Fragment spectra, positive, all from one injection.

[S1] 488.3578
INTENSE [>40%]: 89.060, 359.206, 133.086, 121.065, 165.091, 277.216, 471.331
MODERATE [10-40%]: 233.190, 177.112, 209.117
[M+NH4]+ of C26H46O7, probably CC(C)(C)CC(C)(C)c1ccc(OCCOCCOCCOCCOCCOCCO)cc1. Likely class: Benzene and substituted derivatives. Estimated probability 0.78. Retention 316 s.
Assigned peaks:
- 471.331 C26H47O7+ loss of NH3
- 359.206 C18H31O7+ (piece *c1ccc(OCCOCCOCCOCCOCCOCCO)cc1)
- 233.190 C16H25O+ (piece *CCOc1ccc(C(C)(C)CC(C)(C)C)cc1)
- 209.117 C12H17O3+
- 165.091 C10H13O2+
- 121.065 C8H9O+
Structure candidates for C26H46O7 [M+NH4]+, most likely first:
- CC(C)(C)CC(C)(C)c1ccc(OCCOCCOCCOCCOCCOCCO)cc1 0.78
- other 0.22

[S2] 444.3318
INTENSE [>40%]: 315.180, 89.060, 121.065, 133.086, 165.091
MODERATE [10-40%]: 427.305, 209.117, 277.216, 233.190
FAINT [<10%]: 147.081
[M+NH4]+ of C24H42O6, probably CC(C)(C)CC(C)(C)c1ccc(OCCOCCOCCOCCOCCO)cc1. Estimated probability 0.76. Retention 316 s.
Assigned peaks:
- 427.305 C24H43O6+ loss of NH3
- 315.180 C16H27O6+ (piece *c1ccc(OCCOCCOCCOCCOCCO)cc1)
- 233.190 C16H25O+ (piece *CCOc1ccc(C(C)(C)CC(C)(C)C)cc1)
- 209.117 C12H17O3+
- 165.091 C10H13O2+
- 147.081 C10H11O+
- 121.065 C8H9O+
Structure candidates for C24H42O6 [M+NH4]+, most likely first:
- CC(C)(C)CC(C)(C)c1ccc(OCCOCCOCCOCCOCCO)cc1 0.76
- other 0.24

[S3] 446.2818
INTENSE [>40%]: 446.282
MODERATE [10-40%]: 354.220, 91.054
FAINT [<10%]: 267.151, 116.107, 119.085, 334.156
[M]+ of C27H41ClNO2; best candidate, uncertain: Strepthonium A, CC(C)(C)CC(C)(C)c1ccc(OCCOCC[N+](C)(C)Cc2ccccc2)c(Cl)c1. Likely class: Benzene and substituted derivatives. Estimated probability 0.65. Retention 319 s.
Assigned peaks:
- 446.282 C27H41ClNO2+ (precursor)
- 354.220 C20H33ClNO2+ loss of C7H8
- 267.151 C16H24ClO+ loss of C11H17NO
- 91.054 C7H7+
Structure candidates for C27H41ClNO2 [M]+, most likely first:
- Strepthonium A, CC(C)(C)CC(C)(C)c1ccc(OCCOCC[N+](C)(C)Cc2ccccc2)c(Cl)c1 0.65
- other 0.35

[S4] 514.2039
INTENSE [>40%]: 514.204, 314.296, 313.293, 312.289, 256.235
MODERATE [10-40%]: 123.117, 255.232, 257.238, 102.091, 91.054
Composition C25H33NNaO9+; not identified further. This ion alone may not settle the call. Retention 319 s.

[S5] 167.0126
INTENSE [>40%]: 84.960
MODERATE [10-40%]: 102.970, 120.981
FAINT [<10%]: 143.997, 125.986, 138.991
Likely inorganic or metal-containing ion. Estimated probability 0.80. Retention 324 s.

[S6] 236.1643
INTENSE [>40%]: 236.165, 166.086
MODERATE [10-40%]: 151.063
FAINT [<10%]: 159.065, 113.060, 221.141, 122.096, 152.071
[M+H]+ of C14H21NO2; best candidate, uncertain: Padimate A, CCCCCOC(=O)c1ccc(N(C)C)cc1. Estimated probability 0.63. Retention 325 s.
Assigned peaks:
- 236.165 C14H22NO2+ (precursor)
- 166.086 C9H12NO2+ loss of C5H10
- 151.063 C8H9NO2+•
- 113.060 C6H9O2+ loss of C8H13N
Structure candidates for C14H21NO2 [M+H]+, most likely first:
- Padimate A, CCCCCOC(=O)c1ccc(N(C)C)cc1 0.78
- 3-methylbutyl 3-(dimethylamino)benzoate, CC(C)CCOC(=O)c1cccc(N(C)C)c1 0.04
- other 0.18

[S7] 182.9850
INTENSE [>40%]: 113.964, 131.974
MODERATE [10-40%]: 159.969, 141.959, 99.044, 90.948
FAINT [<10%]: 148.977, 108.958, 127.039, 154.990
Likely inorganic or metal-containing ion. Estimated probability 0.80. Retention 326 s.

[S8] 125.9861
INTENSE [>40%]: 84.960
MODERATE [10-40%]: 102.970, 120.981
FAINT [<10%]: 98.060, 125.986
Probably not a sample metabolite as such: calcium adduct ion, CaC3H4NO2+. Estimated probability 0.65. Retention 326 s.

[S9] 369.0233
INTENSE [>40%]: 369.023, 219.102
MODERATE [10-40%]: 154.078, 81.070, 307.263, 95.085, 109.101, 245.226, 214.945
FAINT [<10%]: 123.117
Likely inorganic or metal-containing ion. A better scan would help confirm this. Estimated probability 0.78. Retention 326 s.

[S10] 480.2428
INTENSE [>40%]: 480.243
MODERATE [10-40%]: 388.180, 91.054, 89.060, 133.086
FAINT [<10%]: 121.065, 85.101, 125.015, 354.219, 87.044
By mass alone: 133.086 C6H13O3+, 121.065 C8H9O+, 91.054 C7H7+, 89.060 C4H9O2+, 87.044 C4H7O2+, 85.101 C6H13+. No confident formula. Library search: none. Retention 327 s.

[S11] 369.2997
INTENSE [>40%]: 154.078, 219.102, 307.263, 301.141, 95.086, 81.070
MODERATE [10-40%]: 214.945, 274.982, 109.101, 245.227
Composition C22H41O4+; not identified further. Retention 328 s.

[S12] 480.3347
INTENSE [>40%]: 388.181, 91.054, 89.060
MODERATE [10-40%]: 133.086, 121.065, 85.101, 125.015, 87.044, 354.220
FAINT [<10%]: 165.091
By mass alone: 165.091 C10H13O2+, 133.086 C6H13O3+, 121.065 C8H9O+, 91.054 C7H7+, 89.060 C4H9O2+, 87.044 C4H7O2+, 85.101 C6H13+. No confident formula. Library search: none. Retention 329 s.

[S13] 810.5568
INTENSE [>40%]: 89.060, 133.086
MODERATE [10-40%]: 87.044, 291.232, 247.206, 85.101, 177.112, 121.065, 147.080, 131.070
Tentatively CCCCCCCCCc1ccc(OCCOCCOCCOCCOCCOCCOCCOCCOCCOCCOCCOCCOCCO)cc1 or a related isomer (C41H76O14, [M+NH4]+). Estimated probability 0.52. Retention 329 s.
Assigned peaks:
- 291.232 C19H31O2+
- 247.206 C17H27O+
- 177.112 C8H17O4+
- 147.080 C10H11O+
- 133.086 C6H13O3+
- 131.070 C6H11O3+
- 121.065 C8H9O+
- 89.060 C4H9O2+
- 87.044 C4H7O2+
- 85.101 C6H13+
Structure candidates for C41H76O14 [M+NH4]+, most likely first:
- CCCCCCCCCc1ccc(OCCOCCOCCOCCOCCOCCOCCOCCOCCOCCOCCOCCOCCO)cc1 0.23
- CCCCCCC(C)(C)c1ccc(OCCOCCOCCOCCOCCOCCOCCOCCOCCOCCOCCOCCOCCO)cc1 0.05
- CCC(C)CCC(CC)c1ccc(OCCOCCOCCOCCOCCOCCOCCOCCOCCOCCOCCOCCOCCO)cc1 0.05
- CCCCCC(C)(CC)c1ccc(OCCOCCOCCOCCOCCOCCOCCOCCOCCOCCOCCOCCOCCO)cc1 0.03
- other 0.64

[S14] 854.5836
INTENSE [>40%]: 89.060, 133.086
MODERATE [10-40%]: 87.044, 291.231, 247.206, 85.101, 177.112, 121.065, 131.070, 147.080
Tentatively CCCCCCCCCc1ccc(OCCOCCOCCOCCOCCOCCOCCOCCOCCOCCOCCOCCOCCOCCO)cc1 or a related isomer (C43H80O15, [M+NH4]+). Estimated probability 0.52. Retention 330 s.
Assigned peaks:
- 291.231 C19H31O2+
- 247.206 C17H27O+
- 177.112 C8H17O4+
- 147.080 C10H11O+
- 133.086 C6H13O3+
- 131.070 C6H11O3+
- 121.065 C8H9O+
- 89.060 C4H9O2+
- 87.044 C4H7O2+
- 85.101 C6H13+
Structure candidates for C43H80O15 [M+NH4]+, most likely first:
- CCCCCCCCCc1ccc(OCCOCCOCCOCCOCCOCCOCCOCCOCCOCCOCCOCCOCCOCCO)cc1 0.33
- CCC(C)CCC(CC)c1ccc(OCCOCCOCCOCCOCCOCCOCCOCCOCCOCCOCCOCCOCCOCCO)cc1 0.06
- CCCCCCC(C)(C)c1ccc(OCCOCCOCCOCCOCCOCCOCCOCCOCCOCCOCCOCCOCCOCCO)cc1 0.04
- other 0.57

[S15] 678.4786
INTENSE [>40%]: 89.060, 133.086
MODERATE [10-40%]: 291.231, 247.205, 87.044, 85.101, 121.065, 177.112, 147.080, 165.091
Tentatively CCCCCCCCCc1ccc(OCCOCCOCCOCCOCCOCCOCCOCCOCCOCCO)cc1 or a related isomer (C35H64O11, [M+NH4]+). Estimated probability 0.52. Retention 332 s.
Assigned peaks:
- 291.231 C19H31O2+
- 247.205 C17H27O+
- 177.112 C8H17O4+
- 165.091 C10H13O2+
- 147.080 C10H11O+
- 133.086 C6H13O3+
- 121.065 C8H9O+
- 89.060 C4H9O2+
- 87.044 C4H7O2+
- 85.101 C6H13+
Structure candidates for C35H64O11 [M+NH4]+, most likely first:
- CCCCCCCCCc1ccc(OCCOCCOCCOCCOCCOCCOCCOCCOCCOCCO)cc1 0.18
- CCCCCCC(C)(C)c1ccc(OCCOCCOCCOCCOCCOCCOCCOCCOCCOCCO)cc1 0.14
- CC(C)CC(C)CC(C)c1ccc(OCCOCCOCCOCCOCCOCCOCCOCCOCCOCCO)cc1 0.06
- other 0.62

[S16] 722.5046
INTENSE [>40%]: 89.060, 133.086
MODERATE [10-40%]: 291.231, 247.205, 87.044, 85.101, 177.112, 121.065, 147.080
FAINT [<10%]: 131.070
Tentatively CCCCCCCCCc1ccc(OCCOCCOCCOCCOCCOCCOCCOCCOCCOCCOCCO)cc1 or a related isomer (C37H68O12, [M+NH4]+). Estimated probability 0.52. Retention 333 s.
Assigned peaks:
- 291.231 C19H31O2+
- 247.205 C17H27O+
- 177.112 C8H17O4+
- 147.080 C10H11O+
- 133.086 C6H13O3+
- 131.070 C6H11O3+
- 121.065 C8H9O+
- 89.060 C4H9O2+
- 87.044 C4H7O2+
- 85.101 C6H13+
Structure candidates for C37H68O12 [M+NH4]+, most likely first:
- CCCCCCCCCc1ccc(OCCOCCOCCOCCOCCOCCOCCOCCOCCOCCOCCO)cc1 0.34
- CCCCCCC(C)(C)c1ccc(OCCOCCOCCOCCOCCOCCOCCOCCOCCOCCOCCO)cc1 0.09
- CCC(C)CCC(CC)c1ccc(OCCOCCOCCOCCOCCOCCOCCOCCOCCOCCOCCO)cc1 0.04
- other 0.53

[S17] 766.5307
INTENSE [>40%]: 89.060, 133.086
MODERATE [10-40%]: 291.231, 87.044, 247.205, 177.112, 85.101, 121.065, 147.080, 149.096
Tentatively CCCCCCCCCc1ccc(OCCOCCOCCOCCOCCOCCOCCOCCOCCOCCOCCOCCO)cc1 or a related isomer (C39H72O13, [M+NH4]+). Estimated probability 0.52. Retention 333 s.
Assigned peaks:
- 291.231 C19H31O2+
- 247.205 C17H27O+
- 177.112 C8H17O4+
- 149.096 C10H13O+
- 147.080 C10H11O+
- 133.086 C6H13O3+
- 121.065 C8H9O+
- 89.060 C4H9O2+
- 87.044 C4H7O2+
- 85.101 C6H13+
Structure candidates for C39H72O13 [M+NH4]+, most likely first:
- CCCCCCCCCc1ccc(OCCOCCOCCOCCOCCOCCOCCOCCOCCOCCOCCOCCO)cc1 0.33
- CCCCCCC(C)(C)c1ccc(OCCOCCOCCOCCOCCOCCOCCOCCOCCOCCOCCOCCO)cc1 0.04
- other 0.63

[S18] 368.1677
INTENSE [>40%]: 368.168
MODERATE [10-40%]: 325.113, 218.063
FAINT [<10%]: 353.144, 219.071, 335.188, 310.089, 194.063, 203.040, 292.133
C22H26NO2S+; most likely C22H25NO2S as [M+H]+. No structure assigned. Estimated probability 0.81. Retention 334 s.
Assigned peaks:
- 368.168 C22H26NO2S+ (precursor)
- 353.144 C21H23NO2S+•
- 335.188 C22H25NO2+•
- 325.113 C19H19NO2S+•
- 310.089 C18H16NO2S+ loss of C4H10
- 292.133 C19H18NO2+ loss of C3H8S
- 219.071 C12H13NOS+•
- 218.063 C12H12NOS+ loss of C10H14O
- 194.063 C10H12NOS+ loss of C12H14O

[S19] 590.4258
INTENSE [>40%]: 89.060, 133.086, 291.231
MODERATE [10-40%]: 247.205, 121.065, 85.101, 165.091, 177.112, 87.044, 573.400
Tentatively CCCCCCCCCc1ccc(OCCOCCOCCOCCOCCOCCOCCOCCO)cc1 or a related isomer (C31H56O9, [M+NH4]+). Likely class: Phenol ethers. Estimated probability 0.52. Retention 335 s.
Assigned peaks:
- 573.400 C31H57O9+ loss of NH3
- 291.231 C19H31O2+
- 247.205 C17H27O+
- 165.091 C10H13O2+
- 121.065 C8H9O+
- 87.044 C4H7O2+
- 85.101 C6H13+
Structure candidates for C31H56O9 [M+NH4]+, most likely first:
- CCCCCCCCCc1ccc(OCCOCCOCCOCCOCCOCCOCCOCCO)cc1 0.30
- CCCCCCC(C)(C)c1ccc(OCCOCCOCCOCCOCCOCCOCCOCCO)cc1 0.20
- other 0.50

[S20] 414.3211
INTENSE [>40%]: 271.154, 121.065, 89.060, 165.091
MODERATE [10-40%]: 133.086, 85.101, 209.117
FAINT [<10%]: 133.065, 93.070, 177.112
C23H44NO5+; most likely C23H40O5 as [M+NH4]+. No structure assigned. Estimated probability 1.00. Retention 336 s.
Assigned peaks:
- 271.154 C14H23O5+ loss of C9H21N
- 209.117 C12H17O3+
- 165.091 C10H13O2+
- 133.065 C9H9O+
- 121.065 C8H9O+
- 93.070 C7H9+
- 85.101 C6H13+
Structure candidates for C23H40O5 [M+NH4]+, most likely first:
- CCCCCCC(C)(C)c1ccc(OCCOCCOCCOCCO)cc1 0.30
- other 0.70

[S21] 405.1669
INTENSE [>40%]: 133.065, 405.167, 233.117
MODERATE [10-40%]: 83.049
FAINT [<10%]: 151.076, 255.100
Ion formula probably C23H26NaO5+. A better scan would help confirm this. Estimated probability 0.72. Retention 336 s.
Assigned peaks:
- 405.167 C23H26NaO5+ (precursor)
- 233.117 C14H17O3+ loss of C9H9NaO2
- 133.065 C9H9O+
- 83.049 C5H7O+
Structure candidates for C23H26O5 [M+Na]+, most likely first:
- COc1ccc(C2CC(=O)c3c(OC)cc(OC)c(CC=C(C)C)c3O2)cc1 0.13
- other 0.87

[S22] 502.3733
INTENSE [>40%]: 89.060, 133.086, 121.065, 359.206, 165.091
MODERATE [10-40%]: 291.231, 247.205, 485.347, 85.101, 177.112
Tentatively CCCCCCCCCc1ccc(OCCOCCOCCOCCOCCOCCO)cc1 or a related isomer (C27H48O7, [M+NH4]+). Estimated probability 0.51. Retention 337 s.
Assigned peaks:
- 485.347 C27H49O7+ loss of NH3
- 359.206 C18H31O7+ loss of C9H21N
- 247.205 C17H27O+
- 165.091 C10H13O2+
- 121.065 C8H9O+
- 85.101 C6H13+
Structure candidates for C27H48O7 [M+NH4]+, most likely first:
- CCCCCCC(C)(C)c1ccc(OCCOCCOCCOCCOCCOCCO)cc1 0.21
- CCCCCCCCCc1ccc(OCCOCCOCCOCCOCCOCCO)cc1 0.14
- other 0.65

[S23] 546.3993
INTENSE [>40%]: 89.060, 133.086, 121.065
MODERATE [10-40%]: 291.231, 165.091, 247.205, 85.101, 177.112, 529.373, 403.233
Tentatively CCCCCCCCCc1ccc(OCCOCCOCCOCCOCCOCCOCCO)cc1 or a related isomer (C29H52O8, [M+NH4]+). Estimated probability 0.52. Retention 337 s.
Assigned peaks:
- 529.373 C29H53O8+ loss of NH3
- 403.233 C20H35O8+ loss of C9H21N
- 291.231 C19H31O2+
- 247.205 C17H27O+
- 165.091 C10H13O2+
- 121.065 C8H9O+
- 85.101 C6H13+
Structure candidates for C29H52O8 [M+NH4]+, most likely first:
- CCCCCCCCCc1ccc(OCCOCCOCCOCCOCCOCCOCCO)cc1 0.22
- CCCCCCC(C)(C)c1ccc(OCCOCCOCCOCCOCCOCCOCCO)cc1 0.18
- other 0.60

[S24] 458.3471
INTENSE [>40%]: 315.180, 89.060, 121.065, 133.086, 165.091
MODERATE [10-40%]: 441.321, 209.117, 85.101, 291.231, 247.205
Tentatively CCCCCCCCCc1ccc(OCCOCCOCCOCCOCCO)cc1 or a related isomer (C25H44O6, [M+NH4]+). Estimated probability 0.51. Retention 338 s.
Assigned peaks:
- 441.321 C25H45O6+ loss of NH3
- 315.180 C16H27O6+ loss of C9H21N
- 247.205 C17H27O+
- 209.117 C12H17O3+
- 165.091 C10H13O2+
- 121.065 C8H9O+
- 85.101 C6H13+
Structure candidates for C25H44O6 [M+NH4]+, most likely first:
- CCCCCCC(C)(C)c1ccc(OCCOCCOCCOCCOCCO)cc1 0.28
- CCCCCCCCCc1ccc(OCCOCCOCCOCCOCCO)cc1 0.14
- other 0.58

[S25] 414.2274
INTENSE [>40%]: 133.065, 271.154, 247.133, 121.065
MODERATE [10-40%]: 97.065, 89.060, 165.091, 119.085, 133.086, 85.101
C24H32NO5+; most likely C24H28O5 as [M+NH4]+. No structure assigned. Estimated probability 0.72. Retention 339 s.
Assigned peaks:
- 271.154 C14H23O5+ loss of C10H9N
- 247.133 C15H19O3+ loss of C9H13NO2
- 165.091 C10H13O2+
- 133.065 C9H9O+
- 121.065 C8H9O+
- 119.085 C9H11+
- 97.065 C6H9O+
- 85.101 C6H13+

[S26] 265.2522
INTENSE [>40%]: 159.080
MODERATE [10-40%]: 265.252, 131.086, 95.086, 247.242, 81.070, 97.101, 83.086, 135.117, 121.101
Composition C18H33O+; not identified further. Retention 340 s.

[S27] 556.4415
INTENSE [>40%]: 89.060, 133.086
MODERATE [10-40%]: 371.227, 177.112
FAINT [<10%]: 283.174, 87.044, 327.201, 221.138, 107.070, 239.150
Likely Octaethylene glycol monododecyl ether, CCCCCCCCCCCCOCCOCCOCCOCCOCCOCCOCCOCCO or a close isomer (C28H58O9, [M+NH4]+). Estimated probability 0.75. Retention 340 s.
Assigned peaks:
- 371.227 C16H35O9+ loss of C12H27N
- 283.174 C12H27O7+
- 177.112 C8H17O4+
- 133.086 C6H13O3+
- 89.060 C4H9O2+
Structure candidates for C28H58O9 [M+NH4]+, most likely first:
- Octaethylene glycol monododecyl ether, CCCCCCCCCCCCOCCOCCOCCOCCOCCOCCOCCOCCO 0.75
- other 0.25

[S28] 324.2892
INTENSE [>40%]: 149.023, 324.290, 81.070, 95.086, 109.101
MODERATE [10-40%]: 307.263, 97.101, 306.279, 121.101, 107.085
Composition C20H38NO2+; not identified further. Estimated probability 0.99. Retention 340 s.
Assigned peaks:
- 324.290 C20H38NO2+ (precursor)
- 307.263 C20H35O2+ loss of NH3
- 306.279 C20H36NO+ loss of H2O
- 121.101 C9H13+
- 109.101 C8H13+
- 107.085 C8H11+
- 97.101 C7H13+
- 95.086 C7H11+
- 81.070 C6H9+

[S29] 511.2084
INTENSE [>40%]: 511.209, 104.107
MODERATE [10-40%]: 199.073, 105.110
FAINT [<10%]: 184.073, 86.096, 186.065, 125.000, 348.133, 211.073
Composition C30H32NaO6+; not identified further. This ion alone may not settle the call. Retention 342 s.

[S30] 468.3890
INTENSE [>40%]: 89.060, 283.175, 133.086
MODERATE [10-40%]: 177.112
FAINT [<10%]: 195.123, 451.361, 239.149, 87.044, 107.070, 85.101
C24H54NO7+; most likely C24H50O7 as [M+NH4]+. No structure assigned. Estimated probability 0.84. Retention 343 s.
Assigned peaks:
- 283.175 C12H27O7+ loss of C12H27N
- 195.123 C8H19O5+
Structure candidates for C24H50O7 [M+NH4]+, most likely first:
- Hexaethylene glycol monododecyl ether, CCCCCCCCCCCCOCCOCCOCCOCCOCCOCCO 0.38
- CCCCCCCCCCC(C)OCCOCCOCCOCCOCCOCCO (in silico) 0.05
- other 0.57

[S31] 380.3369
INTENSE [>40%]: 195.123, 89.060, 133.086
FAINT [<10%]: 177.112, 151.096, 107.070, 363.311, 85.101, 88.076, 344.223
Tentatively 3,6,9,12-Tetraoxatetracosan-1-ol, CCCCCCCCCCCCOCCOCCOCCOCCO or a related isomer (C20H42O5, [M+NH4]+). Estimated probability 0.69. Retention 344 s.
Assigned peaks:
- 363.311 C20H43O5+ loss of NH3
- 195.123 C8H19O5+ loss of C12H27N
- 151.096 C6H15O4+
- 107.070 C4H11O3+
Structure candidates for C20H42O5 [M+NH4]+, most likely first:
- 3,6,9,12-Tetraoxatetracosan-1-ol, CCCCCCCCCCCCOCCOCCOCCOCCO 0.69
- 2-[2-[2-(2-dodecan-2-yloxyethoxy)ethoxy]ethoxy]ethanol, CCCCCCCCCCC(C)OCCOCCOCCOCCO 0.09
- 2-[2-[2-(2-dodecan-3-yloxyethoxy)ethoxy]ethoxy]ethanol, CCCCCCCCCC(CC)OCCOCCOCCOCCO 0.06
- other 0.16

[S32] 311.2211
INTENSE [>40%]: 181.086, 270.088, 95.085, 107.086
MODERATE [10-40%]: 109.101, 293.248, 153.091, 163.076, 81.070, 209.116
C18H31O4+; most likely C18H30O4 as [M+H]+. No structure assigned. Estimated probability 0.84. Retention 347 s.
Assigned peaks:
- 209.116 C12H17O3+ loss of C6H14O
- 181.086 C10H13O3+ loss of C8H18O
- 163.076 C10H11O2+ loss of C8H20O2
- 153.091 C9H13O2+ loss of C9H18O2
- 109.101 C8H13+
- 107.086 C8H11+
- 95.085 C7H11+
- 81.070 C6H9+
Structure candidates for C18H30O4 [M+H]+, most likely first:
- CC(C)COC(=O)C1C(C)C=CC(C)C1C(=O)OCC(C)C 0.07
- CC(C(=O)OCC(C)C)=C(C(=O)OCC(C)C)C1CCCC1 0.05
- CC1=CCC(C(=O)OCC(C)C)C(C(=O)OCC(C)C)C1C 0.03
- other 0.85

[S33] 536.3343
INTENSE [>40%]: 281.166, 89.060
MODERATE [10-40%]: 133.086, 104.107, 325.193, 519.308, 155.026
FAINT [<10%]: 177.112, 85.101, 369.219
Losses from the precursor: NH3 to 519.308. By mass alone: 133.086 C6H13O3+, 104.107 C5H14NO+, 89.060 C4H9O2+, 85.101 C6H13+. No confident formula. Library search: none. Retention 347 s.

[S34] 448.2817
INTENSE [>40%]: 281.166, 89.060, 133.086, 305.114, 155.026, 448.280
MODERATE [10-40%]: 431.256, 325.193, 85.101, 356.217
C23H43ClNO5+; most likely C23H39ClO5 as [M+NH4]+. No structure assigned. Estimated probability 0.74. Retention 348 s.
Assigned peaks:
- 448.280 C23H43ClNO5+ (precursor)
- 431.256 C23H40ClO5+ loss of NH3
- 305.114 C14H22ClO5+ loss of C9H21N
- 155.026 C8H8ClO+
- 85.101 C6H13+

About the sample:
Species: Homo sapiens
MS platform: Q Exactive
Preparation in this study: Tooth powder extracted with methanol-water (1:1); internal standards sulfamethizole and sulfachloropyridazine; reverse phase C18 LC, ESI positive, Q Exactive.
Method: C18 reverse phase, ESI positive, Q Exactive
Extract: methanol-water (1:1)
Material: tooth powder
Clinical group: no disease reported
Dataset: phase2 1000 teeth
Tags: Teeth, Stains
